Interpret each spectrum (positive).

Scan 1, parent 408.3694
89.0599:48.0% 107.0701:4.6%[C4H11O3+] 133.0860:33.6% 151.0964:8.6%[C6H15O4+] 177.1124:7.2% 181.0288:2.8% 181.0545:3.0% 195.1228:100.0%[C8H19O5+] 363.1974:6.8% 379.9604:3.4% 408.3684:8.5%[C22H50NO5+ precursor]
Annotation?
Ion C22H50NO5+, likely [M+NH4]+ of C22H46O5; structure open. Class: Organooxygen compounds. Confidence 0.84. tR 6.3 min.
Chance of each structure for C22H46O5 [M+NH4]+: 30% 2-[2-[2-(2-tetradecoxyethoxy)ethoxy]ethoxy]ethanol, CCCCCCCCCCCCCCOCCOCCOCCOCCO | 3% CCCCCCCCCCCCC(C)OCCOCCOCCOCCO (in silico) | 67% something else

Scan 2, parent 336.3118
89.0598:70.4% 107.0703:5.0%[C4H11O3+] 133.0859:12.2% 151.0966:100.0%[C6H15O4+]
Which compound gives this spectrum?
[M+NH4]+ of C18H38O4; probably Triethylene Glycol Monododecyl Ether, CCCCCCCCCCCCOCCOCCOCCO or a near isomer. Class: Organooxygen compounds. Confidence 0.77. tR 6.3 min.
Chance of each structure for C18H38O4 [M+NH4]+: 77% Triethylene Glycol Monododecyl Ether, CCCCCCCCCCCCOCCOCCOCCO | 5% 2-[2-(2-dodecan-2-yloxyethoxy)ethoxy]ethanol, CCCCCCCCCCC(C)OCCOCCOCCO | 4% 2-[2-(2-dodecan-3-yloxyethoxy)ethoxy]ethanol, CCCCCCCCCC(CC)OCCOCCOCCO | 14% something else

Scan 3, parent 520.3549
101.0523:5.0% 158.0405:6.7% 182.1542:41.1%[C11H20NO+] 200.1645:40.7% 251.0470:36.6%[C12H12O4P+] 307.1097:54.6%[C16H20O4P+] 363.1721:100.0%[C20H28O4P+] 419.2343:32.8%[C24H36O4P+] 475.2978:15.5%[C28H44O4P+ loss of C2H7N] 518.0646:6.2% 520.3625:7.8%
Identity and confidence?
Ion formula probably C30H51NO4P+. This scan alone may not settle the call. Confidence 0.82. tR 6.3 min.

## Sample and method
MS platform: Q Exactive
Study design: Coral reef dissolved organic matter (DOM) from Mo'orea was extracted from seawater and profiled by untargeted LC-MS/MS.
Method: Q Exactive LC-MS/MS, PPL extract
Run type: blank
Title: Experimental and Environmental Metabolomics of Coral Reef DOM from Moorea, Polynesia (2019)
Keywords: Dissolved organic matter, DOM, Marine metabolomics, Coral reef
